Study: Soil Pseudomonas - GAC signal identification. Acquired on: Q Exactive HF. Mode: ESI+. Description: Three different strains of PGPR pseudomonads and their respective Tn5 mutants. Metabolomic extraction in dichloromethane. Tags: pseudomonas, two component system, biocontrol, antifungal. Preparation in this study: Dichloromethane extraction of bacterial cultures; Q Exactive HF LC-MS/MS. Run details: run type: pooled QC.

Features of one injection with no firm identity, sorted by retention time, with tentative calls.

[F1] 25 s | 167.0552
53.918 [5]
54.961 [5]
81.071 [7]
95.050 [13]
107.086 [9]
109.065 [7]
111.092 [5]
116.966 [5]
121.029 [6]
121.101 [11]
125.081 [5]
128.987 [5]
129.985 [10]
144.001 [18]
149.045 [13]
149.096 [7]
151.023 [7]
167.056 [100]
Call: Precursor loses H2O to 149.045. By mass alone: 149.045 C5H9O5+. Formula: undetermined. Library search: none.

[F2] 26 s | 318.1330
74.097 [4]
89.982 [3]
93.968 [4]
163.099 [37] C10H13NO+•
164.105 [4]
172.112 [4]
182.935 [3]
188.106 [4]
200.106 [12] C13H14NO+
224.223 [4]
224.245 [4]
228.100 [13]
244.061 [7] C13H10NO4+
244.094 [6]
262.106 [6]
272.091 [81] C15H14NO4+
278.149 [4]
290.102 [100] C15H16NO5+
318.133 [89] C17H20NO5+ precursor
Call: C17H20NO5+; most likely C17H19NO5 as [M+H]+. No structure assigned. Estimated probability 0.85.

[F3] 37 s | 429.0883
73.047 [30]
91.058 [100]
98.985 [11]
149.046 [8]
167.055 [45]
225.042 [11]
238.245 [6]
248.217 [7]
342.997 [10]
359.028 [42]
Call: Reads as siloxane background ion. Estimated probability 0.95.

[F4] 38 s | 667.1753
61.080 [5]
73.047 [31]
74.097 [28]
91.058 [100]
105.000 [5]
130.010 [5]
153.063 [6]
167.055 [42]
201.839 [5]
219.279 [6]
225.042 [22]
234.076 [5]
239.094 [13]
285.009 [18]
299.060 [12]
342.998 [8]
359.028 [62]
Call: Reads as siloxane background ion. Estimated probability 0.95.

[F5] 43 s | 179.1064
57.071 [8] C4H9+
59.050 [98] C3H7O+
68.050 [9]
71.971 [6]
91.054 [7] C7H7+
95.061 [24]
119.086 [43] C9H11+
121.065 [25] C8H9O+
123.044 [6] C7H7O2+
133.065 [12] C9H9O+
133.101 [10] C10H13+
137.082 [100]
151.111 [7] C10H15O+
156.027 [11]
161.096 [64] C11H13O+
164.040 [11]
174.984 [11]
179.107 [38] C11H15O2+ precursor
Call: Composition C11H15O2+; not identified further. May be an in-source fragment. Estimated probability 1.00.

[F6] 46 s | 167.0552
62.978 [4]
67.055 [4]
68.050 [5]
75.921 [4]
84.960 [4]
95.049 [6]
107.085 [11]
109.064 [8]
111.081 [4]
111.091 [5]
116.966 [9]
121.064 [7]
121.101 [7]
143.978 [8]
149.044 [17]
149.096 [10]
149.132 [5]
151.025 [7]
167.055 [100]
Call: Precursor loses H2O to 149.044. By mass alone: 149.044 C5H9O5+. Formula: undetermined. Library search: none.

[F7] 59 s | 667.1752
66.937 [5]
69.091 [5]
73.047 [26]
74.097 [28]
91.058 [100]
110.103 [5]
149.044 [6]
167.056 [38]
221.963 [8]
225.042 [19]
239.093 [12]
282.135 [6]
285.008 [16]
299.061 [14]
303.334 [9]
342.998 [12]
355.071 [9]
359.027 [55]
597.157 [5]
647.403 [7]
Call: Reads as siloxane background ion. Estimated probability 0.95.

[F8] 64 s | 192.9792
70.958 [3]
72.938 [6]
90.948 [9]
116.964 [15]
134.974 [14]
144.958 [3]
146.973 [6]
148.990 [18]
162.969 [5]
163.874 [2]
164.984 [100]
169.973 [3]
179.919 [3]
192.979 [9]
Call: Reads as inorganic or metal-containing ion. Estimated probability 0.80.
